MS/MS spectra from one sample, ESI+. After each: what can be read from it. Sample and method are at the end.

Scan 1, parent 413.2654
strong (>30%): 413.2651 [C24H38NaO4+ (precursor)] 155.0099 119.0863 [C9H11+]
medium (5-30%): 357.2798 181.1198 [C9H18NaO2+] 161.1340 147.1175 [C11H15+] 123.1163 [C9H15+] 121.1028 107.0874
Annotation: [M+Na]+ of C24H38O4; probably 7alpha-hydroxy-3-oxo-5beta-cholan-24-oate, CC(CCC(=O)O)C1CCC2C3C(O)CC4CC(=O)CCC4(C)C3CCC12C or a near isomer. Estimated probability 0.82. Eluted at 469 s.
Structure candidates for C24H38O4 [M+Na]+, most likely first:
- 7alpha-hydroxy-3-oxo-5beta-cholan-24-oate, CC(CCC(=O)O)C1CCC2C3C(O)CC4CC(=O)CCC4(C)C3CCC12C, p=0.38
- CC(CCC(=O)O)C1CCC2C3CC(=O)C4CC(O)CCC4(C)C3CCC12C, p=0.22
- Apocholic acid, CC(CCC(=O)O)C1CCC2=C3CCC4CC(O)CCC4(C)C3CC(O)C21C, p=0.20
- 3beta,19-Dihydroxychol-5-en-24-oic Acid, CC(CCC(=O)O)C1CCC2C3CC=C4CC(O)CCC4(CO)C3CCC12C, p=0.07
- none of these, p=0.13

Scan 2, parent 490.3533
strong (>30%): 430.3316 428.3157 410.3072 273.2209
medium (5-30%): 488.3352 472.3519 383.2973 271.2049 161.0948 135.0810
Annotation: C29H48NO5+; most likely C29H47NO5 as [M+H]+. No structure assigned. Eluted at 384 s.

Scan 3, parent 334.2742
strong (>30%): 334.2739 [C21H36NO2+ (precursor)] 242.2121 [C14H28NO2+ loss of C7H8] 91.0554 [C7H7+]
medium (5-30%): 301.1161 245.1556 244.2191 243.2147 229.0912 153.0567 149.0332
Annotation: C21H36NO2+; most likely C21H35NO2 as [M+H]+. No structure assigned. Estimated probability 0.81. Eluted at 374 s.

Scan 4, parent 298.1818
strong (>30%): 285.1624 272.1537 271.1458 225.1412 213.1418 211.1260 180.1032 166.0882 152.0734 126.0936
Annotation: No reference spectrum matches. No confident formula. Eluted at 325 s.

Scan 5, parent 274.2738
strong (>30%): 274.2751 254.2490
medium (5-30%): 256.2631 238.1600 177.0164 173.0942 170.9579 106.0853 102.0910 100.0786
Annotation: The ion is C16H36NO2+. Eluted at 434 s.

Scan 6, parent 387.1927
strong (>30%): 331.1304 [C15H24O6P+ loss of C4H8] 175.0157 [C6H8O4P+]
medium (5-30%): 332.1349 325.2510 309.2559 275.0687 [C11H16O6P+ loss of C8H16] 231.0782 [C10H16O4P+ loss of C9H16O2] 227.0483 [C10H12O4P+ loss of C9H20O2] 147.1159 [C11H15+] 145.1013 [C11H13+]
Annotation: Ion formula probably C19H32O6P+. Estimated probability 0.66. Eluted at 475 s.
Structure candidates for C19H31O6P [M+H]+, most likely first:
- CC(C)(C)c1ccc(OP2(=O)OCC(CO)(CO)CO2)c(C(C)(C)C)c1 (in silico), p=0.18
- none of these, p=0.82

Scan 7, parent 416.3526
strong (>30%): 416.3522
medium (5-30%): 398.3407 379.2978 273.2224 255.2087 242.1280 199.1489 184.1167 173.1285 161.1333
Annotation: [M+H]+ of C27H45NO2; best candidate, uncertain: Tomatidine, CC1CCC2(NC1)OC1CC3C4CCC5CC(O)CCC5(C)C4CCC3(C)C1C2C. Eluted at 406 s.

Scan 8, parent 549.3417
strong (>30%): 300.1821 [C18H24N2O2+•] 299.1743 [C18H23N2O2+]
medium (5-30%): 549.3418 [C32H45N4O4+ (precursor)] 426.2687 425.2654 [C25H35N3O3+•] 424.2576 [C25H34N3O3+ loss of C7H11NO] 301.1852
Annotation: C32H45N4O4+; most likely C32H44N4O4 as [M+H]+. No structure assigned. Likely class: Tetrapyrroles and derivatives. This scan alone may not settle the call. Estimated probability 0.88. Eluted at 363 s.

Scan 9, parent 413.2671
strong (>30%): 413.2657 [C24H38NaO4+ (precursor)]
medium (5-30%): 119.0864 [C9H11+]
weak (<5%): 357.2760 [C22H38NaO2+ loss of C2O2] 310.2647 163.1461 155.0117 149.1310 135.0828 117.0732 107.0855 [C8H11+]
Annotation: Ion formula probably C24H38NaO4+. This scan alone may not settle the call. Estimated probability 0.83. Eluted at 473 s.

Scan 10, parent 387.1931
strong (>30%): 331.1304 [C15H24O6P+ loss of C4H8] 175.0158 [C6H8O4P+]
medium (5-30%): 332.1331 309.2570 275.0677 [C11H16O6P+ loss of C8H16] 231.0762 227.0484 [C10H12O4P+ loss of C9H20O2] 176.0195 147.1193 145.1009 [C11H13+]
Annotation: Ion formula probably C19H32O6P+. Estimated probability 0.66. Eluted at 474 s.
Structure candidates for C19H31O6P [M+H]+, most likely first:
- CC(C)(C)c1ccc(OP2(=O)OCC(CO)(CO)CO2)c(C(C)(C)C)c1 (in silico), p=0.18
- none of these, p=0.82

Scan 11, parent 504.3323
strong (>30%): 504.3289 [C29H46NO6+ (precursor)] 444.3115 [C27H42NO4+ loss of C2H4O2] 274.2268 273.2202 [C19H29O+] 161.1320 [C12H17+]
medium (5-30%): 486.3245 [C29H44NO5+ loss of H2O] 426.2968 [C24H42O6+•] 317.1849 145.0988 131.0859 [C10H11+]
Annotation: Ion formula probably C29H46NO6+. Estimated probability 0.85. Eluted at 384 s.

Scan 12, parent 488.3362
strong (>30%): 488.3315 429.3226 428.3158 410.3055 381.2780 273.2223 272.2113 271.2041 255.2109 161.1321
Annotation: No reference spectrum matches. No confident formula. Neutral losses: C2H4O2 to 428.3158. Eluted at 385 s.

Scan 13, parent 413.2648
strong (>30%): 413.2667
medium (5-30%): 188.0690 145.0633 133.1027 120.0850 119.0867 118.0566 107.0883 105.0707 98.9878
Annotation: Ion formula probably C24H38NaO4+. This scan alone may not settle the call. Eluted at 451 s.

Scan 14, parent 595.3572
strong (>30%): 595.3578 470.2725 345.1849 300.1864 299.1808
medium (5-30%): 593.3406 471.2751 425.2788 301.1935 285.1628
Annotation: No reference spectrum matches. No confident formula. Eluted at 347 s.

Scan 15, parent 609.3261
strong (>30%): 303.1663 [C12H23N4O5+] 180.1013 [C10H14NO2+]
medium (5-30%): 485.2461 [C30H33N2O4+ loss of C3H12N2O3] 484.2492 [C31H34NO4+ loss of C2H11N3O3] 317.1441 [C12H21N4O6+] 304.1729 182.0812 [C9H12NO3+] 181.1043 164.0682 137.0594 [C8H9O2+]
Annotation: C33H45N4O7+; most likely C33H44N4O7 as [M+H]+. No structure assigned. This scan alone may not settle the call. Estimated probability 0.81. Eluted at 363 s.
Structure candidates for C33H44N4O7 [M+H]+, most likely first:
- CCC1=C(C)C(Cc2[nH]c(Cc3[nH]c(CC4NC(=O)C(C)=C4CCO)c(C)c3CCC(=O)O)c(CCC(=O)O)c2C)NC1=O, p=0.22
- CC=C1C(=O)NC(Cc2[nH]c(Cc3[nH]c(=CC4NC(=O)C(C)C4CC)c(=CO)c3CCC(=O)O)c(CCC(=O)O)c2C)C1C, p=0.03
- CCC1C(=O)NC(Cc2[nH]c(Cc3[nH]c(C=C4NC(=O)C(C)C4CC)c(C)c3CCC(=O)O)c(CCC(=O)O)c2C)C1=CO, p=0.03
- none of these, p=0.72

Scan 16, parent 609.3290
strong (>30%): 180.1017 [C10H14NO2+]
medium (5-30%): 593.3245 486.2586 [C26H36N3O6+ loss of C7H9NO] 468.2408 303.1688 259.1781 181.1014 [C14H13+] 168.1025 [C9H14NO2+] 155.0742
weak (<5%): 304.1736
Annotation: C33H45N4O7+; most likely C33H44N4O7 as [M+H]+. No structure assigned. Likely class: Tetrapyrroles and derivatives. This scan alone may not settle the call. Estimated probability 0.80. Eluted at 365 s.
Structure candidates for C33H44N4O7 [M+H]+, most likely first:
- CCC1=C(C)C(Cc2[nH]c(Cc3[nH]c(CC4NC(=O)C(C)=C4CCO)c(C)c3CCC(=O)O)c(CCC(=O)O)c2C)NC1=O, p=0.22
- CC=C1C(=O)NC(Cc2[nH]c(Cc3[nH]c(=CC4NC(=O)C(C)C4CC)c(=CO)c3CCC(=O)O)c(CCC(=O)O)c2C)C1C, p=0.03
- CCC1C(=O)NC(Cc2[nH]c(Cc3[nH]c(C=C4NC(=O)C(C)C4CC)c(C)c3CCC(=O)O)c(CCC(=O)O)c2C)C1=CO, p=0.03
- none of these, p=0.72

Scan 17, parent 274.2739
strong (>30%): 274.2740 [C16H36NO2+ (precursor)]
medium (5-30%): 256.2629 [C16H34NO+ loss of H2O] 106.0860 [C4H12NO2+ loss of C12H24]
weak (<5%): 257.2652 230.2486 [C14H32NO+ loss of C2H4O] 212.2500 198.0690 151.0442 102.0933 97.0631
Annotation: The ion is C16H36NO2+. Estimated probability 0.97. Eluted at 421 s.
Structure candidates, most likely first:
- Palmitic acid, CCCCCCCCCCCCCCCC(=O)O as [M+NH4]+, p=0.24
- Lauryldiethanolamine, CCCCCCCCCCCCN(CCO)CCO as [M+H]+, p=0.06
- none of these, p=0.70

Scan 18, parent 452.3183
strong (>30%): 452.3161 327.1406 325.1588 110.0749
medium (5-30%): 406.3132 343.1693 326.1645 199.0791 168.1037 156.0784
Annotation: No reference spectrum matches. No confident formula. Neutral losses: CH2O2 to 406.3132. Eluted at 339 s.

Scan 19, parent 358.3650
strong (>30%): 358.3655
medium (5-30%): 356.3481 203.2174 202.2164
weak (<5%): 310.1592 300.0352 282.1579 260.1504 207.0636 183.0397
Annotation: Ion formula probably C22H48NO2+. This scan alone may not settle the call. Eluted at 362 s.

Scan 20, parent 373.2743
strong (>30%): 357.2784 309.2569 [C23H33+ loss of CH2O2 + H2O] 215.1775 213.1637 [C16H21+ loss of C8H16O3] 201.1621 149.1326 [C11H17+] 147.1171 [C11H15+] 145.1011 [C11H13+] 135.1169 [C10H15+] 119.0860 [C9H11+]
Annotation: The ion is C24H37O3+. Estimated probability 1.00. Eluted at 471 s.

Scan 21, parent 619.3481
strong (>30%): 315.1679 202.0838
medium (5-30%): 619.3466 [C33H48N4NaO6+ (precursor)] 328.1692 327.1675 316.1691 203.0856 180.1024 [C10H14NO2+] 148.0733 [C7H11NNaO+]
weak (<5%): 283.1769
Annotation: Likely Stercobilinogen, CCC1C(=O)NC(Cc2[nH]c(Cc3[nH]c(CC4NC(=O)C(C)C4CC)c(C)c3CCC(=O)O)c(CCC(=O)O)c2C)C1C (C33H48N4O6, [M+Na]+). Estimated probability 0.75. Eluted at 450 s.
Structure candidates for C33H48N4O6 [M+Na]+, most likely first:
- Stercobilinogen, CCC1C(=O)NC(Cc2[nH]c(Cc3[nH]c(CC4NC(=O)C(C)C4CC)c(C)c3CCC(=O)O)c(CCC(=O)O)c2C)C1C, p=0.75
- none of these, p=0.25

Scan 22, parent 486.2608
strong (>30%): 486.2599 [C26H36N3O6+ (precursor)] 430.3317 412.3226 383.2913 361.1770 [C19H25N2O5+ loss of C7H11NO] 346.1537 [C18H22N2O5+•] 273.2206 [C19H29O+]
medium (5-30%): 255.2118 [C19H27+] 161.1328 [C12H17+] 140.1086
Annotation: Ion formula probably C26H36N3O6+. This scan alone may not settle the call. Estimated probability 0.74. Eluted at 374 s.

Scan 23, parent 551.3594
strong (>30%): 551.3599 [C32H47N4O4+ (precursor)] 427.2781 426.2750 [C25H36N3O3+ loss of C7H11NO] 301.1909 [C18H25N2O2+] 300.1823 [C18H24N2O2+•]
medium (5-30%): 549.3423 428.2853 425.2634 302.1914 299.1751 [C18H23N2O2+]
Annotation: Ion formula probably C32H47N4O4+. Estimated probability 0.50. Eluted at 371 s.

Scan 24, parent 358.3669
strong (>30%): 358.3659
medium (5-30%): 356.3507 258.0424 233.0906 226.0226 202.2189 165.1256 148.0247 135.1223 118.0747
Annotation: Ion formula probably C22H48NO2+. Eluted at 364 s.

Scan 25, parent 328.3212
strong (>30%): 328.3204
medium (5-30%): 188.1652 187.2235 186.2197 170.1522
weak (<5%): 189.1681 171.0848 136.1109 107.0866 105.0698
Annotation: The ion is C20H42NO2+. Eluted at 438 s.

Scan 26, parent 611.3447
strong (>30%): 293.1854 [C16H25N2O3+] 275.1726 [C11H23N4O4+] 180.1032 [C10H14NO2+] 168.1026 [C9H14NO2+] 150.0912 [C9H12NO+]
medium (5-30%): 294.1921 [C13H28NO6+] 277.1594 [C20H21O+] 233.1612 [C9H21N4O3+] 166.0851 [C7H10N4O+•] 148.0743
Annotation: C33H47N4O7+; most likely C33H46N4O7 as [M+H]+. No structure assigned. Estimated probability 0.80. Eluted at 386 s.

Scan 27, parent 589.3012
strong (>30%): 464.2155 [C26H30N3O5+ loss of C7H11NO] 297.1232 [C17H17N2O3+]
medium (5-30%): 589.2981 [C33H41N4O6+ (precursor)] 545.1850 466.2267 [C30H30N2O3+•] 465.2195 463.2095 [C28H31O6+ loss of C5H10N4] 462.2028 [C26H28N3O5+ loss of C7H13NO] 404.1951 [C24H26N3O3+ loss of C9H15NO3] 298.1265
Annotation: C33H41N4O6+; most likely C33H40N4O6 as [M+H]+. No structure assigned. This scan alone may not settle the call. Estimated probability 0.76. Eluted at 377 s.
Structure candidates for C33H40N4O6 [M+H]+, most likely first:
- CCC1=C(C)C(C=c2[nH]c(=Cc3[nH]c(CC4NC(=O)C(C)=C4CC)c(C)c3CCC(=O)O)c(CCC(=O)O)c2C)=NC1=O, p=0.38
- none of these, p=0.62

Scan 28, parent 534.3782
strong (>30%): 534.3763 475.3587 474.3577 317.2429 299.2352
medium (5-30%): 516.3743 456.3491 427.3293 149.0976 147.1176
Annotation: Ion formula probably C31H52NO6+. Eluted at 373 s.

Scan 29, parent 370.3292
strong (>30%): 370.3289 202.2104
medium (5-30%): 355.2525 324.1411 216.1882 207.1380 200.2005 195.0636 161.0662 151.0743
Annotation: Ion formula probably C22H44NO3+. This scan alone may not settle the call. Much of the strong signal is not assigned to this ion. Eluted at 362 s.

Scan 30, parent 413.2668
strong (>30%): 413.2667 [C24H38NaO4+ (precursor)]
medium (5-30%): 119.0862 [C9H11+]
weak (<5%): 411.2422 161.1326 [C12H17+] 159.1175 [C12H15+] 155.0125 147.1183 136.0842 135.0794 [C9H11O+] 120.0882
Annotation: Ion formula probably C24H38NaO4+. This scan alone may not settle the call. Estimated probability 0.83. Eluted at 471 s.

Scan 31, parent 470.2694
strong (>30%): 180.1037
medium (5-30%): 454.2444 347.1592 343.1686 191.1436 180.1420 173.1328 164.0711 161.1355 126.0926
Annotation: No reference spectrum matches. No confident formula. Fragments with one fitting formula: 173.1328 C13H17+, 126.0926 C7H12NO+. Eluted at 325 s.

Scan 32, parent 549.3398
strong (>30%): 300.1808 [C13H24N4O4+•] 299.1735
medium (5-30%): 549.3392 [C32H45N4O4+ (precursor)] 426.2696 425.2640 424.2553 301.1845
Annotation: C32H45N4O4+; most likely C32H44N4O4 as [M+H]+. No structure assigned. This scan alone may not settle the call. Estimated probability 0.77. Eluted at 361 s.

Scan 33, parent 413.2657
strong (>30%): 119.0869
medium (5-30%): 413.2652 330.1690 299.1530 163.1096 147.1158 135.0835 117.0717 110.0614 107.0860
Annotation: Ion formula probably C24H38NaO4+. This scan alone may not settle the call. Eluted at 461 s.

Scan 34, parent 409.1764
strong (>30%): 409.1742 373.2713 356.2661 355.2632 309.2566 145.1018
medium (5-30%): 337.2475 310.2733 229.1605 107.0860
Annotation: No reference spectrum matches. No confident formula. Fragments with one fitting formula: 145.1018 C11H13+, 107.0860 C8H11+. Eluted at 477 s.

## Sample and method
Sample origin: Homo sapiens
Acquired on: maXis
Study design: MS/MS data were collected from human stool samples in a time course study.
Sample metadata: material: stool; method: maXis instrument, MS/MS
Study: Human Stool Study from Human Stool
